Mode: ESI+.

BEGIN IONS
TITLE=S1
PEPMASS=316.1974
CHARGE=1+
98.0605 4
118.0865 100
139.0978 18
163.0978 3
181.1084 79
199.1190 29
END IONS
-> Low-mass fragments fit 139.0978 C6H11N4+. Candidate ion formulas, none certain: C13H26N5O4+ (score 0.32, explains 100%). Eluted at 1.2 min.

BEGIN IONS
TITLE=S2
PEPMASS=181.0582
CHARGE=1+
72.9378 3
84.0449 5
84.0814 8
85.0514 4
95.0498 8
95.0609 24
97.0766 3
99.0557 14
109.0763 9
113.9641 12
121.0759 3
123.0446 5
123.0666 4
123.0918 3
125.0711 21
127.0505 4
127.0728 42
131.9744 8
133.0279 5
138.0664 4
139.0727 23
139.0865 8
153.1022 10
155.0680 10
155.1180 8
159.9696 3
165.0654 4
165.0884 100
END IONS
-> Composition C6H10N2NaO3+; not identified further. Another ion of the same compound would help confirm this. Some main peaks are unassigned, so the spectrum may be mixed. Eluted at 1.1 min.

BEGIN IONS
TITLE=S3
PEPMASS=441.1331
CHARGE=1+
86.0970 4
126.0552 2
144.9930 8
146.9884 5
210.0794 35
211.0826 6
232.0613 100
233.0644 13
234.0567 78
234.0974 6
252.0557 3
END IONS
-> Best ion formula, uncertain: C14H30N2NaO8S2+. Likely class: Oxazinanes. (p = 0.86). Eluted at 1.3 min.
Peak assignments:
86.0970 = C5H12N+
144.9930 = C3H6NaO3S+
210.0794 = C7H16NO4S+
234.0974 = C9H16NO6+

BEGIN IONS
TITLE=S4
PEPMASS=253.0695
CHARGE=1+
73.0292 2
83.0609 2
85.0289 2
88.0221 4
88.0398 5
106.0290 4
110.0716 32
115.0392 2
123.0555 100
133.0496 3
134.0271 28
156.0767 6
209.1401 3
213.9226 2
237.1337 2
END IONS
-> Ion C8H14KN4O3+, likely [M+K]+ of C8H14N4O3; structure open. Another ion of the same compound would help confirm this. (p = 0.83). Eluted at 1.1 min.
Peak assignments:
88.0398 = C3H6NO2+
110.0716 = C5H8N3+
123.0555 = C6H7N2O+
156.0767 = C6H10N3O2+ (loss of C2H4KNO)

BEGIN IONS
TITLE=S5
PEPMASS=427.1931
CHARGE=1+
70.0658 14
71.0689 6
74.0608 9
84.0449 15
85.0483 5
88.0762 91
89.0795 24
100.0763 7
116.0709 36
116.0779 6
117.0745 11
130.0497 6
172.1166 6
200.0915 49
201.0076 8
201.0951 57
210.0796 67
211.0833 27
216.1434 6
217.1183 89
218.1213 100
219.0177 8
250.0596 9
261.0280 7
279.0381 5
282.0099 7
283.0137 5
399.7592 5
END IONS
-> Low-mass fragments fit 130.0497 C5H8NO3+, 116.0709 C5H10NO2+, 100.0763 C5H10NO+, 88.0762 C4H10NO+, 84.0449 C4H6NO+. Commonly read as 84.0449 (glutamate or glutamine fragment), though other structures fit. Eluted at 1.3 min.

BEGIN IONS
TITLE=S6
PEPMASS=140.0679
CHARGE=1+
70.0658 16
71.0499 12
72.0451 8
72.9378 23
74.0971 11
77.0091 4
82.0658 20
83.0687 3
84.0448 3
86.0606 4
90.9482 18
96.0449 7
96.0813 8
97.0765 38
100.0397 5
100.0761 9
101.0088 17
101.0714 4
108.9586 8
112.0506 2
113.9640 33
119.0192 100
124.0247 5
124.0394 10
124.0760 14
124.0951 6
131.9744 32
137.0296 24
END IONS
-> Low-mass fragments fit 100.0761 C5H10NO+, 96.0449 C5H6NO+. Eluted at 1.1 min.

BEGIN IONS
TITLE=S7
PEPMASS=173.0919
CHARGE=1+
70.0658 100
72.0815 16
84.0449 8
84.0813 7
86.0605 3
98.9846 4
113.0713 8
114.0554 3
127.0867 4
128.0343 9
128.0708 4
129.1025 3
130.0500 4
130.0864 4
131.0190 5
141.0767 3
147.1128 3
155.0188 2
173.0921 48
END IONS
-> Ion C7H13N2O3+, likely [M+H]+ of C7H12N2O3; structure open. (p = 0.74). Eluted at 1.1 min.
Peak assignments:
70.0658 = C4H8N+
72.0815 = C4H10N+
84.0449 = C4H6NO+ (loss of C3H7NO2)
84.0813 = C5H10N+ (loss of C2H3NO3)
113.0713 = C5H9N2O+ (loss of C2H4O2)
127.0867 = C6H11N2O+ (loss of CH2O2)
128.0343 = C5H6NO3+ (loss of C2H7N)
130.0864 = C6H12NO2+ (loss of HNCO)
173.0921 = C7H13N2O3+ (precursor)

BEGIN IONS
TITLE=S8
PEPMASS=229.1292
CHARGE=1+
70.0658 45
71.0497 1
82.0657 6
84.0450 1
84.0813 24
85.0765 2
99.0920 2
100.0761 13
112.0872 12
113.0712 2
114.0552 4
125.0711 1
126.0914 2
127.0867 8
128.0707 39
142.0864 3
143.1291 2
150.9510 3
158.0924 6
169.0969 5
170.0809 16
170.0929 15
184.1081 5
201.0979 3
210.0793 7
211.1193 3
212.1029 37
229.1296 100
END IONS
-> Ion C9H17N4O3+, likely [M+H]+ of C9H16N4O3; structure open. Likely class: Carboxylic acids and derivatives. (p = 0.77). Eluted at 1.3 min.
Peak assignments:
70.0658 = C4H8N+
82.0657 = C5H8N+
84.0813 = C5H10N+
100.0761 = C5H10NO+
112.0872 = C5H10N3+
113.0712 = C5H9N2O+
114.0552 = C5H8NO2+
126.0914 = C7H12NO+
127.0867 = C6H11N2O+
128.0707 = C6H10NO2+
142.0864 = C7H12NO2+ (loss of C2H5N3O)
143.1291 = C6H15N4+ (loss of C3H2O3)
158.0924 = C6H12N3O2+ (loss of C3H5NO)
169.0969 = C8H13N2O2+ (loss of CH4N2O)
170.0809 = C8H12NO3+ (loss of CH5N3)
170.0929 = C7H12N3O2+ (loss of C2H5NO)
184.1081 = C8H14N3O2+ (loss of CH3NO)
201.0979 = C7H13N4O3+ (loss of C2H4)
211.1193 = C9H15N4O2+ (loss of H2O)
212.1029 = C9H14N3O3+ (loss of NH3)
229.1296 = C9H17N4O3+ (precursor)

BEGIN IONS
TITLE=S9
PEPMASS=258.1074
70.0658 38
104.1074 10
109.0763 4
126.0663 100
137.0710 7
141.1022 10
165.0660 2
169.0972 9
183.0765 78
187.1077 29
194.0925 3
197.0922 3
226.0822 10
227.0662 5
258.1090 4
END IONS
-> Precursor loses CH4O to 226.0822, C2H5NO2 to 183.0765, C5H8O4 to 126.0663. Low-mass fragments fit 169.0972 C8H13N2O2+, 141.1022 C7H13N2O+, 137.0710 C7H9N2O+, 126.0663 C5H8N3O+, 104.1074 C5H14NO+. Eluted at 1.2 min.

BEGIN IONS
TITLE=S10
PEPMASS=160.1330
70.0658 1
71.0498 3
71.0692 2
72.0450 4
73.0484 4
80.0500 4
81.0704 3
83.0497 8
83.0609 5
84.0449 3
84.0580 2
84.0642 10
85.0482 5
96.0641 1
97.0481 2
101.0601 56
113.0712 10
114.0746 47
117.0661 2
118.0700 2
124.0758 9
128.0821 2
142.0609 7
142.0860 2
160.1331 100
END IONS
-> Best ion formula, uncertain: C8H18NO2+. Eluted at 1.1 min.

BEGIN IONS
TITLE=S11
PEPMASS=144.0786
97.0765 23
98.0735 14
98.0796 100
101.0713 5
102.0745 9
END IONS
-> Precursor loses CH2O2 to 98.0735. Low-mass fragments fit 101.0713 C4H9N2O+, 97.0765 C5H9N2+. Eluted at 1.2 min.

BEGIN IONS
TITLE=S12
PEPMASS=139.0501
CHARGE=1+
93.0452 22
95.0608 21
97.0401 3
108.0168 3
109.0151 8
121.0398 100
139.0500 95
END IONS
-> [M+H]+ of C6H6N2O2, probably Urocanic acid, O=C(O)C=Cc1cnc[nH]1. Likely class: Azoles. (p = 0.81). Eluted at 1.3 min.
Structure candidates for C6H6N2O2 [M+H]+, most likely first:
81% Urocanic acid, O=C(O)C=Cc1cnc[nH]1
19% something else
Peak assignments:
93.0452 = C5H5N2+ (loss of CH2O2)
95.0608 = C5H7N2+ (loss of CO2)
121.0398 = C6H5N2O+ (loss of H2O)
139.0500 = C6H7N2O2+ (precursor)

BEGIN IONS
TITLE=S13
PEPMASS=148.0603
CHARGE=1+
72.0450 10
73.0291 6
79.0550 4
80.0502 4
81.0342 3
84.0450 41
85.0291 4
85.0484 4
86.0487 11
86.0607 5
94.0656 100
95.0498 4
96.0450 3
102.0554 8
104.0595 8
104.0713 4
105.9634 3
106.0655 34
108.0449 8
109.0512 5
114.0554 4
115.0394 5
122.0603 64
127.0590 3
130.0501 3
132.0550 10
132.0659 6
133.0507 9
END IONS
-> Ion C5H10NO4+, likely [M+H]+ of C5H9NO4; structure open. Some main peaks are unassigned, so the spectrum may be mixed. Eluted at 1.2 min.

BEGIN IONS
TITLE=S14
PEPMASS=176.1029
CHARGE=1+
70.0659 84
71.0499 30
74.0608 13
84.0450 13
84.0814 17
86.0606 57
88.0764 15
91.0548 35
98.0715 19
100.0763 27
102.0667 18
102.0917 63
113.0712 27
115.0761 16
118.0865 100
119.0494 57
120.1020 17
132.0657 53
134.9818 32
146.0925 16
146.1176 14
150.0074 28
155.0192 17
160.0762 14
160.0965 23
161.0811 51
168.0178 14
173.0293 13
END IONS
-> [M+H]+ of C6H13N3O3; a weak lead is Citrulline, NC(=O)NCCCC(N)C(=O)O or something close to it. Likely class: Carboxylic acids and derivatives. This scan alone may not settle the call. (p = 0.64). Eluted at 1.1 min.
Structure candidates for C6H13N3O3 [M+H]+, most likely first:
21% Citrulline, NC(=O)NCCCC(N)C(=O)O
79% something else
Peak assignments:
70.0659 = C4H8N+
71.0499 = C4H7O+
74.0608 = C3H8NO+
84.0450 = C4H6NO+ (loss of C2H8N2O2)
84.0814 = C5H10N+ (loss of CH4N2O3)
86.0606 = C4H8NO+ (loss of C2H6N2O2)
88.0764 = C4H10NO+ (loss of C2H4N2O2)
98.0715 = C4H8N3+ (loss of C2H6O3)
100.0763 = C5H10NO+ (loss of CH4N2O2)
102.0667 = C3H8N3O+ (loss of C3H6O2)
102.0917 = C5H12NO+ (loss of CH2N2O2)
113.0712 = C5H9N2O+ (loss of CH5NO2)
118.0865 = C5H12NO2+ (loss of CH2N2O)
120.1020 = C5H14NO2+ (loss of CN2O)
132.0657 = C5H10NO3+ (loss of CH4N2)
146.0925 = C5H12N3O2+ (loss of CH2O)

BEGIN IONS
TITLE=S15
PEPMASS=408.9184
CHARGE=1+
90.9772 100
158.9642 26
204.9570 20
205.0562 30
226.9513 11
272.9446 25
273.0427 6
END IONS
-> Reads as inorganic or metal-containing ion. (p = 0.80). Eluted at 1.0 min.

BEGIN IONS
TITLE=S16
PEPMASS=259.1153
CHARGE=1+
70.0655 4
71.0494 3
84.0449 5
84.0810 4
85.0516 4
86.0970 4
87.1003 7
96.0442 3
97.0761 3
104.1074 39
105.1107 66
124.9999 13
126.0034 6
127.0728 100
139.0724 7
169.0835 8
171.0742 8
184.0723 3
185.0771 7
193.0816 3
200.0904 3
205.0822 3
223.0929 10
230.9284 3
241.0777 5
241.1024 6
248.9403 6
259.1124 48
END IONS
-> Precursor loses C5H8O4 to 127.0728. Low-mass fragments fit 104.1074 C5H14NO+, 84.0449 C4H6NO+. Commonly read as 104.1074 (choline), though other structures fit. Eluted at 1.1 min.

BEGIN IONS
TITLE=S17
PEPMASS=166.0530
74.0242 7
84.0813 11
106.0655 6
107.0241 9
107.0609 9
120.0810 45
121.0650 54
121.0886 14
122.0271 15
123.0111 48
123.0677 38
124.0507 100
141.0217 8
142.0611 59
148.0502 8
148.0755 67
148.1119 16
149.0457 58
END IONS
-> Best ion formula, uncertain: C5H12NO3S+. Eluted at 1.2 min.

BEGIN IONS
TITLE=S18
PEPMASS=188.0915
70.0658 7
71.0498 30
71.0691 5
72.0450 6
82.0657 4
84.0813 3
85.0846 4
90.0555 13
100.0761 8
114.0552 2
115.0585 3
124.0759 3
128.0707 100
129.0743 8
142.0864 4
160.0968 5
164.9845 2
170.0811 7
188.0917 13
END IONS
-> Ion C8H14NO4+, likely [M+H]+ of C8H13NO4; structure open. (p = 0.73). Eluted at 1.2 min.
Peak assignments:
70.0658 = C4H8N+
71.0498 = C4H7O+
72.0450 = C3H6NO+
90.0555 = C3H8NO2+ (loss of C5H6O2)
100.0761 = C5H10NO+ (loss of C3H4O3)
128.0707 = C6H10NO2+ (loss of C2H4O2)
160.0968 = C7H14NO3+ (loss of CO)
170.0811 = C8H12NO3+ (loss of H2O)
188.0917 = C8H14NO4+ (precursor)

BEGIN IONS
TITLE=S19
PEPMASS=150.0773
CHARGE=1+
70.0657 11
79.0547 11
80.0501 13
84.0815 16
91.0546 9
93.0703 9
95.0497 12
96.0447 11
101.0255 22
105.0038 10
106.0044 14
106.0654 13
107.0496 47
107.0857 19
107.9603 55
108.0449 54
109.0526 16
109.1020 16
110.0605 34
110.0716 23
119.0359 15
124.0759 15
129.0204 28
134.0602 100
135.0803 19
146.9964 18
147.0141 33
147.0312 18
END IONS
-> Best ion formula, uncertain: C6H8N5+. This scan alone may not settle the call. Some main peaks are unassigned, so the spectrum may be mixed. Eluted at 1.1 min.

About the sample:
Organism: Streptomyces scabies
Mass spectrometer: Q Exactive
Sample: medium: OBA; genotype: wild type; extract: methanol
Study: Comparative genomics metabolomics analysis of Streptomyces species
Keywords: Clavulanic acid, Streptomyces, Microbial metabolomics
